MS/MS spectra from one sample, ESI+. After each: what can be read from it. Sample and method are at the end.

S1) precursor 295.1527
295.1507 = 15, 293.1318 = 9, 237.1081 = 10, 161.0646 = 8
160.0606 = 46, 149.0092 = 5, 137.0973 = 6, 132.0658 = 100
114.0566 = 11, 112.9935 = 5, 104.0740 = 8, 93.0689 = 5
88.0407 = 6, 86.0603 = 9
Small ions: 132.0658 C5H10NO3+, 86.0603 C4H8NO+. No formula scored well. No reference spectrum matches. RT = 0.7 min

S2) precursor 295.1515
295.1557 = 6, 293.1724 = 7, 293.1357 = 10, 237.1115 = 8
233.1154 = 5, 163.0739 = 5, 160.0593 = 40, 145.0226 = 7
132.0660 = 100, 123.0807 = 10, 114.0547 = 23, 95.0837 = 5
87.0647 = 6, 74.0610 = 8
Small ions: 114.0547 C5H8NO2+. No formula scored well. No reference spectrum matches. RT = 0.7 min

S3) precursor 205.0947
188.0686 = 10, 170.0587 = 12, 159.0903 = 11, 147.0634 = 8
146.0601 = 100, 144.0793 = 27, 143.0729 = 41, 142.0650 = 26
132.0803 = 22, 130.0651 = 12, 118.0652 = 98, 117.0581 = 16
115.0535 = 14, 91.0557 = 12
Mass differences fit NH3 to 188.0686, CH2O2 to 159.0903. No formula scored well. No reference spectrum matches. RT = 0.9 min

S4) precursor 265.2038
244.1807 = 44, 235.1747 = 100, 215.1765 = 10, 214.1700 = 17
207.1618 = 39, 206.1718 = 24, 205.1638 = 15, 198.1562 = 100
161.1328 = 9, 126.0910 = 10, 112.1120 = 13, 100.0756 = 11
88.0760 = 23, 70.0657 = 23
Small ions: 126.0910 C7H12NO+, 112.1120 C7H14N+, 100.0756 C5H10NO+, 88.0760 C4H10NO+. No formula scored well. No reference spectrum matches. RT = 3.3 min

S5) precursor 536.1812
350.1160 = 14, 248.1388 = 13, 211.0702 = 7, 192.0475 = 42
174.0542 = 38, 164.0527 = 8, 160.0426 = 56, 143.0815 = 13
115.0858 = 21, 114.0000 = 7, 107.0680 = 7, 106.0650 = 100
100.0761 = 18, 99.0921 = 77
Tentatively CCN(CCNC(=O)NC(C(=O)NC1C(=O)N2C1SC(C)(C)C2C(=O)O)c1ccccc1)C(=O)C(=O)O or a related isomer (C23H29N5O8S, [M+H]+). Confidence 0.54. RT = 3.4 min.
Peaks: 350.1160 C16H20N3O4S+; 248.1388 C13H18N3O2+; 192.0475 C10H10NOS+; 174.0542 C10H8NO2+; 164.0527 C9H10NS+; 160.0426 C6H10NO2S+; 143.0815 C6H11N2O2+; 115.0858 C5H11N2O+; 114.0000 C4H4NOS+; 106.0650 C7H8N+; 100.0761 C5H10NO+; 99.0921 C5H11N2+
Ranked candidates for C23H29N5O8S [M+H]+: CCN(CCNC(=O)NC(C(=O)NC1C(=O)N2C1SC(C)(C)C2C(=O)O)c1ccccc1)C(=O)C(=O)O, p=54%; not listed, p=46%

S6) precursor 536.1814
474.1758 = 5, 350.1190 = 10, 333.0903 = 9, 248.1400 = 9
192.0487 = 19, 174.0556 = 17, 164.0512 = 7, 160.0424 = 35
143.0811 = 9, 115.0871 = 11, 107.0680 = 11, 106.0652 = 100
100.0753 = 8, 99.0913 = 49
Tentatively CCN(CCNC(=O)NC(C(=O)NC1C(=O)N2C1SC(C)(C)C2C(=O)O)c1ccccc1)C(=O)C(=O)O or a related isomer (C23H29N5O8S, [M+H]+). Confidence 0.52. RT = 3.4 min.
Peaks: 333.0903 C16H17N2O4S+; 248.1400 C13H18N3O2+; 174.0556 C10H8NO2+; 160.0424 C6H10NO2S+; 143.0811 C6H11N2O2+; 115.0871 C5H11N2O+; 106.0652 C7H8N+; 100.0753 C5H10NO+; 99.0913 C5H11N2+
Ranked candidates for C23H29N5O8S [M+H]+: CCN(CCNC(=O)NC(C(=O)NC1C(=O)N2C1SC(C)(C)C2C(=O)O)c1ccccc1)C(=O)C(=O)O, p=52%; CCN1CCN(C(=O)NC(C(=O)NC(C(=O)O)C2NC(C(=O)O)C(C)(C)S2)c2ccccc2)C(=O)C1=O, p=19%; not listed, p=29%

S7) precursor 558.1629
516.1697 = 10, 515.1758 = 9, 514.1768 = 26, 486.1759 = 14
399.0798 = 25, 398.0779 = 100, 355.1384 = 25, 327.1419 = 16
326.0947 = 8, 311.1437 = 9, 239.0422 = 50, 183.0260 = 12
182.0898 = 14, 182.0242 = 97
Tentatively CCN(CCNC(=O)NC(C(=O)NC1C(=O)N2C1SC(C)(C)C2C(=O)O)c1ccccc1)C(=O)C(=O)O or a related isomer (C23H29N5O8S, [M+Na]+). Confidence 0.50. RT = 3.4 min.
Peaks: 398.0779 C17H17N3NaO5S+; 182.0898 C6H13N3NaO2+

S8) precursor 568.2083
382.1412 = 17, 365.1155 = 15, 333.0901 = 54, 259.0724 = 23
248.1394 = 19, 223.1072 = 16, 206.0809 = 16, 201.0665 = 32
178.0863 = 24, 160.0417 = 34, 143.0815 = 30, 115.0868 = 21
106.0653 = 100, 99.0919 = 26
Ion formula probably C24H34N5O9S+. Confidence 0.55. RT = 3.4 min.
Peaks: 365.1155 C17H21N2O5S+; 333.0901 C16H17N2O4S+; 248.1394 C13H18N3O2+; 223.1072 C11H15N2O3+; 206.0809 C11H12NO3+; 201.0665 C11H9N2O2+; 178.0863 C10H12NO2+; 160.0417 C6H10NO2S+; 143.0815 C6H11N2O2+; 115.0868 C5H11N2O+; 106.0653 C7H8N+; 99.0919 C5H11N2+

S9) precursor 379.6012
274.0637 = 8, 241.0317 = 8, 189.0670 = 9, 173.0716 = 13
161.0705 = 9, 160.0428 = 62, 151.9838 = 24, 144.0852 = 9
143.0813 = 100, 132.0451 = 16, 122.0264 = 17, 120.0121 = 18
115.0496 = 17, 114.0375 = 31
Small ions: 161.0705 C9H9N2O+, 143.0813 C6H11N2O2+, 115.0496 C4H7N2O2+. No formula scored well. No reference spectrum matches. RT = 3.6 min

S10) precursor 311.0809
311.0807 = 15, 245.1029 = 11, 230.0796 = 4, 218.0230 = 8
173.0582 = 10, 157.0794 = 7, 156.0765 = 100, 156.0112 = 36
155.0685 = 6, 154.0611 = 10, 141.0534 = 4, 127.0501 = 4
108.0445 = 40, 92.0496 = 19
[M+H]+ of C12H14N4O4S, probably Sulfadimethoxine, COc1cc(NS(=O)(=O)c2ccc(N)cc2)nc(OC)n1. Likely class: Benzene and substituted derivatives. Confidence 0.79. RT = 3.9 min.
Peaks: 311.0807 C12H15N4O4S+ (precursor); 245.1029 C12H13N4O2+; 218.0230 C6H8N3O4S+ (piece *S(=O)(=O)Nc1cc(OC)nc(OC)n1); 156.0765 C6H10N3O2+ (piece *Nc1cc(OC)nc(OC)n1); 156.0112 C6H6NO2S+ (piece *S(=O)(=O)c1ccc(N)cc1); 154.0611 C6H8N3O2+ (piece *Nc1cc(OC)nc(OC)n1); 127.0501 C5H7N2O2+; 108.0445 C6H6NO+; 92.0496 C6H6N+ (piece *c1ccc(N)cc1)
Ranked candidates for C12H14N4O4S [M+H]+: Sulfadimethoxine, COc1cc(NS(=O)(=O)c2ccc(N)cc2)nc(OC)n1, p=79%; sulphamoprine, COc1cc(OC)nc(NS(=O)(=O)c2ccc(N)cc2)n1, p=9%; Sulfadoxine, COc1ncnc(NS(=O)(=O)c2ccc(N)cc2)c1OC, p=5%; not listed, p=7%

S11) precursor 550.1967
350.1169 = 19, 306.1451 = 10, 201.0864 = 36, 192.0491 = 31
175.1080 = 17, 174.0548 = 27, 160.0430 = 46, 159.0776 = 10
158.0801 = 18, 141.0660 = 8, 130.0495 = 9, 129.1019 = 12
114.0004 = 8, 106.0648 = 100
C24H32N5O8S+; most likely C24H31N5O8S as [M+H]+. No structure assigned. Confidence 0.82. RT = 4.1 min.
Peaks: 350.1169 C16H20N3O4S+; 306.1451 C15H20N3O4+; 201.0864 C8H13N2O4+; 175.1080 C7H15N2O3+; 174.0548 C10H8NO2+; 160.0430 C6H10NO2S+; 158.0801 C7H12NO3+; 141.0660 C6H9N2O2+; 130.0495 C5H8NO3+; 129.1019 C6H13N2O+; 114.0004 C4H4NOS+; 106.0648 C7H8N+

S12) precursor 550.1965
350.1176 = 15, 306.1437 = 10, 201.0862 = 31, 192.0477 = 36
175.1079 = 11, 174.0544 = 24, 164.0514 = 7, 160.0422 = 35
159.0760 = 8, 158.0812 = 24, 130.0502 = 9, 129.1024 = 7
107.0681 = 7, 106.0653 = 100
C24H32N5O8S+; most likely C24H31N5O8S as [M+H]+. No structure assigned. Confidence 0.83. RT = 4.1 min.
Peaks: 201.0862 C8H13N2O4+; 192.0477 C10H10NOS+; 175.1079 C7H15N2O3+; 174.0544 C10H8NO2+; 160.0422 C6H10NO2S+; 159.0760 C6H11N2O3+; 158.0812 C7H12NO3+; 130.0502 C5H8NO3+; 129.1024 C6H13N2O+; 106.0653 C7H8N+

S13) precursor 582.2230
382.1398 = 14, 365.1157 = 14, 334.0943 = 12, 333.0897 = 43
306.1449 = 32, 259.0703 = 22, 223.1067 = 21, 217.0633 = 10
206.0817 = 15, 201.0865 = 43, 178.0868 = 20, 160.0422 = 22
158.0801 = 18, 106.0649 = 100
Ion formula probably C25H36N5O9S+. Confidence 0.69. RT = 4.2 min.
Peaks: 365.1157 C17H21N2O5S+; 333.0897 C16H17N2O4S+; 306.1449 C15H20N3O4+; 223.1067 C11H15N2O3+; 206.0817 C11H12NO3+; 201.0865 C8H13N2O4+; 178.0868 C10H12NO2+; 160.0422 C6H10NO2S+; 106.0649 C7H8N+

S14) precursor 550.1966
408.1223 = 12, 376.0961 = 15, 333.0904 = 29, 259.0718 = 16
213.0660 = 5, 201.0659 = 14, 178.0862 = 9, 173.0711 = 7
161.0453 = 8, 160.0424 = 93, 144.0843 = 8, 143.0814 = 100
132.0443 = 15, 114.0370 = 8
Tentatively CCN1CCN(C(=O)NC(C(=O)NC(C(=O)OC)C2NC(C(=O)O)C(C)(C)S2)c2ccccc2)C(=O)C1=O or a related isomer (C24H31N5O8S, [M+H]+). Likely class: Carboxylic acids and derivatives. Confidence 0.64. RT = 4.2 min.
Peaks: 408.1223 C18H22N3O6S+; 376.0961 C17H18N3O5S+; 333.0904 C16H17N2O4S+; 213.0660 C12H9N2O2+; 178.0862 C10H12NO2+; 173.0711 C10H9N2O+; 160.0424 C6H10NO2S+; 143.0814 C6H11N2O2+; 132.0443 C8H6NO+; 114.0370 C5H8NS+
Ranked candidates for C24H31N5O8S [M+H]+: CCN1CCN(C(=O)NC(C(=O)NC(C(=O)OC)C2NC(C(=O)O)C(C)(C)S2)c2ccccc2)C(=O)C1=O, p=64%; not listed, p=36%

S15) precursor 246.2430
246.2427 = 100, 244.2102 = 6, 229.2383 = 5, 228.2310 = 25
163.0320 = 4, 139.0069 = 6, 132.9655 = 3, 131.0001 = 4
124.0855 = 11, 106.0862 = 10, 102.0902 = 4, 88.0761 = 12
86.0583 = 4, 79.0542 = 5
Ion formula C14H32NO2+; adduct and structure open. A better scan would help confirm this. RT = 4.6 min

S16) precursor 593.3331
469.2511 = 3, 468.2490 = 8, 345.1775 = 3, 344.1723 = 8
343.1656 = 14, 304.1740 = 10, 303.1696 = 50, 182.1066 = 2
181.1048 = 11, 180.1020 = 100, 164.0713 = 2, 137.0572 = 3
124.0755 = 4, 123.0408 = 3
[M+H]+ of C33H44N4O6; best candidate, uncertain: Urobilinogen, CCC1=C(C)C(Cc2[nH]c(Cc3[nH]c(CC4NC(=O)C(C)=C4CC)c(C)c3CCC(=O)O)c(CCC(=O)O)c2C)NC1=O. Likely class: Tetrapyrroles and derivatives. Confidence 0.64. RT = 5.3 min.
Peaks: 468.2490 C26H34N3O5+; 343.1656 C19H23N2O4+; 303.1696 C17H23N2O3+; 180.1020 C10H14NO2+; 124.0755 C7H10NO+
Ranked candidates for C33H44N4O6 [M+H]+: Urobilinogen, CCC1=C(C)C(Cc2[nH]c(Cc3[nH]c(CC4NC(=O)C(C)=C4CC)c(C)c3CCC(=O)O)c(CCC(=O)O)c2C)NC1=O, p=64%; CCC1=C(C)C(Cc2[nH]c(Cc3[nH]c(CC4NC(=O)C(CC)=C4C)c(C)c3CCC(=O)O)c(CCC(=O)O)c2C)NC1=O, p=6%; not listed, p=30%

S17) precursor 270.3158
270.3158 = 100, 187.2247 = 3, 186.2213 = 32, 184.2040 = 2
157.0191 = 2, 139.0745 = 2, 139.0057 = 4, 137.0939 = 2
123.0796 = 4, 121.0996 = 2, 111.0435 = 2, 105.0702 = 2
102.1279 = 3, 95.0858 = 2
Ion formula C18H40N+; adduct and structure open. Likely class: Organonitrogen compounds. A better scan would help confirm this. Confidence 0.95. RT = 6.2 min.
Peaks: 270.3158 C18H40N+ (precursor); 186.2213 C12H28N+; 102.1279 C6H16N+

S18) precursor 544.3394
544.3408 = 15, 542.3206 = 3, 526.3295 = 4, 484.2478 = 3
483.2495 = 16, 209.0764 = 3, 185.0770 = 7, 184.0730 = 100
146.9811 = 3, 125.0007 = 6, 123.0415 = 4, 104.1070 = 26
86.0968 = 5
Probably LPC 20:4, C28H50NO7P, as [M+H]+. Confidence 0.72. RT = 6.3 min.
Peaks: 544.3408 C28H51NO7P+ (precursor); 184.0730 C5H15NO4P+; 104.1070 C5H14NO+; 86.0968 C5H12N+

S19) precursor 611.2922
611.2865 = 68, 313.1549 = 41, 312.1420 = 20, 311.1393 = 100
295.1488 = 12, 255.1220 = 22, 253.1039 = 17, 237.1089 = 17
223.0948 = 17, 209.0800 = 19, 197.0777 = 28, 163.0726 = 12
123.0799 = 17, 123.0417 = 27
No formula scored well. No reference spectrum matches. RT = 6.5 min

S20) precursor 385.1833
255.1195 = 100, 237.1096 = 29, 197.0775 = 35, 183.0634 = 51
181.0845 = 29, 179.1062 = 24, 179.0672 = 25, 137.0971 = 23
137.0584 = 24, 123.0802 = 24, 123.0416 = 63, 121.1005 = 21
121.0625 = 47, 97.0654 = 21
No formula scored well. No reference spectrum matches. RT = 8.4 min

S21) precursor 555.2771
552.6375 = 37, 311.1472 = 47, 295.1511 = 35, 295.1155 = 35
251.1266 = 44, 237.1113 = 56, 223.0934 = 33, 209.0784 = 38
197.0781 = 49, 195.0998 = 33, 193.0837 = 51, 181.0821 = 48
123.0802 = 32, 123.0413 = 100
No formula scored well. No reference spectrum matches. RT = 8.7 min

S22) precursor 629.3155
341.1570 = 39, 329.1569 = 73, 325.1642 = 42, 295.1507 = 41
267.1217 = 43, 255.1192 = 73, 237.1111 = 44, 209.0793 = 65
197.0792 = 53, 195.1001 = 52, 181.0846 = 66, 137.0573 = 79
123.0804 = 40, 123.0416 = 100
No formula scored well. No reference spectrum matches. RT = 8.7 min

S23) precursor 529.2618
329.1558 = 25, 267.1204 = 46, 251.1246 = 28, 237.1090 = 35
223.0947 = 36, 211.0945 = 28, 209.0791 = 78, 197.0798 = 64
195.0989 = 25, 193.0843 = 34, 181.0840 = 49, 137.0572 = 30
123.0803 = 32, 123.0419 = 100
No formula scored well. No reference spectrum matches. RT = 8.8 min

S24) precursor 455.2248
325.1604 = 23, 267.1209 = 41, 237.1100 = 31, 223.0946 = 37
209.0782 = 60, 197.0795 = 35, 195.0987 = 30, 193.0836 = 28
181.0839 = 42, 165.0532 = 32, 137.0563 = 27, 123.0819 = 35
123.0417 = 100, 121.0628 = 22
C21H36NaO9+; most likely C21H36O9 as [M+Na]+. No structure assigned. A better scan would help confirm this. Confidence 0.85. RT = 8.8 min

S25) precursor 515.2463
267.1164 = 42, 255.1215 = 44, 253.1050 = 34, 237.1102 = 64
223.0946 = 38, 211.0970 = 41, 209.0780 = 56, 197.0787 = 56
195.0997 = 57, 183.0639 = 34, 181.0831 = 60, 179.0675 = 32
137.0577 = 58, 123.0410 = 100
Ion formula probably C21H35N6O9+. The call may need more than this one scan. Confidence 0.56. RT = 9.0 min.
Peaks: 253.1050 C9H13N6O3+

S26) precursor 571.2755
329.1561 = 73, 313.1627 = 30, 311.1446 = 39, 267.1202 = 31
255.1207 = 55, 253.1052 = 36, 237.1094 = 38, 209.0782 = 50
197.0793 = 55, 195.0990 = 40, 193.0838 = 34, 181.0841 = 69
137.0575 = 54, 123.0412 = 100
No formula scored well. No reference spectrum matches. RT = 9.0 min

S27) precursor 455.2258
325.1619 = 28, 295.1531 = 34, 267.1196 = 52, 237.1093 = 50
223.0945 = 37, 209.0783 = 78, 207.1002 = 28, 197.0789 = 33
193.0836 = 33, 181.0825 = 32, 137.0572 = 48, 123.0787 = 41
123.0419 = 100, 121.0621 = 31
C21H36NaO9+; most likely C21H36O9 as [M+Na]+. No structure assigned. Confidence 0.88. RT = 9.1 min.
Peaks: 325.1619 C15H26NaO6+

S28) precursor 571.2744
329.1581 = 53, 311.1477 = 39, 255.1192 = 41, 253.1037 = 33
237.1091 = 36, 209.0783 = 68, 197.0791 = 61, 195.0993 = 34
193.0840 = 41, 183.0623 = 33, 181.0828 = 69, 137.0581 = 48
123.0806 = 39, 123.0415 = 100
No formula scored well. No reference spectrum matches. RT = 9.2 min

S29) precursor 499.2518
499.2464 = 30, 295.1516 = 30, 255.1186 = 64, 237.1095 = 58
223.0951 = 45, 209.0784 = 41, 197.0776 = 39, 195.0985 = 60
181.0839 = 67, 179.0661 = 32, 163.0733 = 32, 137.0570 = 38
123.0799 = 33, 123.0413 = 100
No formula scored well. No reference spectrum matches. RT = 9.2 min

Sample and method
Organism or sample type: Homo sapiens
Instrument: maXis
Preparation in this study: Plasma extracted with methanol, resuspended in 50% methanol; RP-HPLC C18 column, LC-MS/MS on maXis.
Material: plasma
Method: RP-HPLC C18, LC-MS/MS, maXis
Dose: 10x dilution
Extract: methanol, resuspended in 50% methanol
Title: HE test - plasma - untargeted MS
